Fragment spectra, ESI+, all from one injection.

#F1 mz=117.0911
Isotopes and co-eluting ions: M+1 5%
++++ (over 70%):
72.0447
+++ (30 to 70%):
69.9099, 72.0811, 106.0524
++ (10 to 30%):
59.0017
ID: Ion C6H13O2+, likely [M+H]+ of C6H12O2; structure open. Much of the strong signal is not assigned to this ion. Elutes at 642 s. Collision energy 35.

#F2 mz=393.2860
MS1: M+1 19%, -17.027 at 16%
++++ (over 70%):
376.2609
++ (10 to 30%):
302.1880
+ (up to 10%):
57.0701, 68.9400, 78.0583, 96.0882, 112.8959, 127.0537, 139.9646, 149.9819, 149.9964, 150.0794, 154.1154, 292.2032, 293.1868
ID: [M+NH4]+ of C21H33N3O3; a weak lead is CC(C)(C)C(=O)Nc1cc(NC(=O)C(C)(C)C)cc(NC(=O)C(C)(C)C)c1 or something close to it. Likely class: Benzene and substituted derivatives. Elutes at 642 s. Collision energy 35.
Annotated peaks: 376.2609 C21H34N3O3+ (NH3 lost); 302.1880 C19H26O3+•; 293.1868 C16H25N2O3+; 292.2032 C16H26N3O2+; 57.0701 C4H9+
Possible structures for C21H33N3O3 [M+NH4]+ (probability): 0.42 CC(C)(C)C(=O)Nc1cc(NC(=O)C(C)(C)C)cc(NC(=O)C(C)(C)C)c1; 0.58 not listed

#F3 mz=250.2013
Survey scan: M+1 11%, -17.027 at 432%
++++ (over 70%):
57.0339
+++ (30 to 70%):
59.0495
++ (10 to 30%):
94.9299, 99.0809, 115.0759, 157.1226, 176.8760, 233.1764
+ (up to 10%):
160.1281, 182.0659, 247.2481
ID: Best ion formula, uncertain: C12H28NO4+. Elutes at 642 s. Collision energy 35.
Annotated peaks: 233.1764 C12H25O4+ (NH3 lost); 157.1226 C9H17O2+ (C3H11NO2 lost); 115.0759 C6H11O2+; 99.0809 C6H11O+; 59.0495 C3H7O+; 57.0339 C3H5O+
Possible structures for C12H24O4 [M+NH4]+ (probability): 0.31 C=CCOCC(C)OCC(C)OCC(C)O; 0.05 2-[2-(2-prop-2-enoxypropoxy)propoxy]propan-1-ol, C=CCOC(C)COC(C)COC(C)CO; 0.64 not listed

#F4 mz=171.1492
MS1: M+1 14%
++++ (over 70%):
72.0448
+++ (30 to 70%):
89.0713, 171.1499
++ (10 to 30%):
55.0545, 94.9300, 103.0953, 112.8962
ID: [M+H]+ of C9H18N2O; best candidate, uncertain: 3-Cyclohexyl-1,1-dimethylurea, CN(C)C(=O)NC1CCCCC1. Elutes at 642 s. Collision energy 35.
Annotated peaks: 171.1499 precursor; 89.0713 C3H9N2O+ (C6H10 lost); 72.0448 C3H6NO+ (C6H13N lost); 55.0545 C4H7+
Possible structures for C9H18N2O [M+H]+ (probability): 0.60 3-Cyclohexyl-1,1-dimethylurea, CN(C)C(=O)NC1CCCCC1; 0.05 N,N,4,4,6-pentamethyl-5,6-dihydro-1,3-oxazin-2-amine, CC1CC(C)(C)N=C(N(C)C)O1; 0.35 not listed

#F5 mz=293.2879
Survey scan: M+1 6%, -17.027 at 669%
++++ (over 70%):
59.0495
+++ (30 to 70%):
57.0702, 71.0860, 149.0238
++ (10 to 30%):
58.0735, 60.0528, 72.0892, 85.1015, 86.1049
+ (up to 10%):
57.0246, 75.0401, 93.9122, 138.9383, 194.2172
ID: Ion C16H38NO3+, likely [M+NH4]+ of C16H34O3; structure open. What was isolated is the M+1 isotope of that ion. Elutes at 643 s. Collision energy 35.

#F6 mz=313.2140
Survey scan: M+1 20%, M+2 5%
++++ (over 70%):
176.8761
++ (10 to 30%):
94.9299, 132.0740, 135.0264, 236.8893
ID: Ion formula C16H34KO3+; adduct and structure open. Another ion of the same compound would help confirm this. Much of the strong signal is not assigned to this ion. Elutes at 643 s. Collision energy 35.

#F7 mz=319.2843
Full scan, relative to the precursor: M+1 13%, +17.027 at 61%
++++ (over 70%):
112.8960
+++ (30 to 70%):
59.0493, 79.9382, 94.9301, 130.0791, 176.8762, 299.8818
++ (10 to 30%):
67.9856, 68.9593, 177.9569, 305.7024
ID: Best ion formula, uncertain: C18H39O4+. Another ion of the same compound would help confirm this. Much of the strong signal is not assigned to this ion. Elutes at 643 s. Collision energy 35.

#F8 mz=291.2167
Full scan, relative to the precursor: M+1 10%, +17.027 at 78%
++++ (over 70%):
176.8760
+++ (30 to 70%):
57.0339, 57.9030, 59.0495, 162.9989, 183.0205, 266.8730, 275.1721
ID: Best ion formula, uncertain: C15H31O5+. This scan alone may not settle the call. Much of the strong signal is not assigned to this ion. Elutes at 643 s. Collision energy 35.

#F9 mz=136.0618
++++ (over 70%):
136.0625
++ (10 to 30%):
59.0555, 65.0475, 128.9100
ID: Best ion formula, uncertain: C5H6N5+. Elutes at 643 s. Collision energy 35.

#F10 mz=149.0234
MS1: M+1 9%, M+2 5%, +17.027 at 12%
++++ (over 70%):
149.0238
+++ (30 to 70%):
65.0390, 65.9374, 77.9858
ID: Ion formula C8H5O3+; adduct and structure open. Possibly formed in the source. Elutes at 643 s. Collision energy 35.

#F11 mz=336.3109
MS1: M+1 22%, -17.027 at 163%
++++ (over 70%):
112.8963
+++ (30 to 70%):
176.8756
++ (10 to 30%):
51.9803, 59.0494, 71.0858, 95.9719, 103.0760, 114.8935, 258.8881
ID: Best ion formula, uncertain: C18H42NO4+. This scan alone may not settle the call. Much of the strong signal is not assigned to this ion. Elutes at 644 s. Collision energy 35.

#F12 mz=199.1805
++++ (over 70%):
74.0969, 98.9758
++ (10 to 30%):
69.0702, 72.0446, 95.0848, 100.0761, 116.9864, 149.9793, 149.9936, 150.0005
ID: Ion C11H23N2O+, likely [M+H]+ of C11H22N2O; structure open. The spectrum may be mixed. Elutes at 644 s. Collision energy 35.

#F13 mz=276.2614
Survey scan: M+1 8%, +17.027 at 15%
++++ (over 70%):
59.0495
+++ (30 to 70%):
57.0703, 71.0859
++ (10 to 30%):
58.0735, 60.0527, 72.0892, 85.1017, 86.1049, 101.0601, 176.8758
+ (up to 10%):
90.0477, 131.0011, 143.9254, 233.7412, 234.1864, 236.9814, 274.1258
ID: Ion C16H35O3+, likely [M+H]+ of C16H34O3; structure open. What was isolated is the M+1 isotope of that ion. Elutes at 644 s. Collision energy 35.

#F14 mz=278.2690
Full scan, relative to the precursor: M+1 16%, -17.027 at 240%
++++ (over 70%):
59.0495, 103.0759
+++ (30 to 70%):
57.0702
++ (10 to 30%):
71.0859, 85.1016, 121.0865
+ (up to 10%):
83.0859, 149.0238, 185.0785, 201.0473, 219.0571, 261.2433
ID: [M+NH4]+ of C15H32O3; a weak lead is 1-[2-(2-methoxyethoxy)ethoxy]decane, CCCCCCCCCCOCCOCCOC or something close to it. Elutes at 644 s. Collision energy 35.
Annotated peaks: 121.0865 C5H13O3+; 103.0759 C5H11O2+; 85.1016 C6H13+; 71.0859 C5H11+; 59.0495 C3H7O+; 57.0702 C4H9+
Possible structures for C15H32O3 [M+NH4]+ (probability): 0.52 1-[2-(2-methoxyethoxy)ethoxy]decane, CCCCCCCCCCOCCOCCOC; 0.04 2-(1-decoxypropan-2-yloxy)ethanol, CCCCCCCCCCOCC(C)OCCO; 0.44 not listed

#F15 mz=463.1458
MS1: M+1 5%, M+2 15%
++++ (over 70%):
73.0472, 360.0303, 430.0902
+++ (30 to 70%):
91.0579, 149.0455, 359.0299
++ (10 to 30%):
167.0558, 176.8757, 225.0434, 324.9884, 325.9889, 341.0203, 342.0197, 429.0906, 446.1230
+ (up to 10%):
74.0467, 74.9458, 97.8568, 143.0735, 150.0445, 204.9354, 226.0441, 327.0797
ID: Likely siloxane background ion. Elutes at 645 s. Collision energy 35.

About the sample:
Organism: Vibrio cholerae
Acquired on: Thermo Fusion Orbitrap
Study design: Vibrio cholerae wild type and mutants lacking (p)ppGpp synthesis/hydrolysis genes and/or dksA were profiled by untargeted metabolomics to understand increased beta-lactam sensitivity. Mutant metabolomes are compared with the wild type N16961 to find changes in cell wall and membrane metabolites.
Method: hilic pos
Strain: N16961 background
Material: bacterial cells
Run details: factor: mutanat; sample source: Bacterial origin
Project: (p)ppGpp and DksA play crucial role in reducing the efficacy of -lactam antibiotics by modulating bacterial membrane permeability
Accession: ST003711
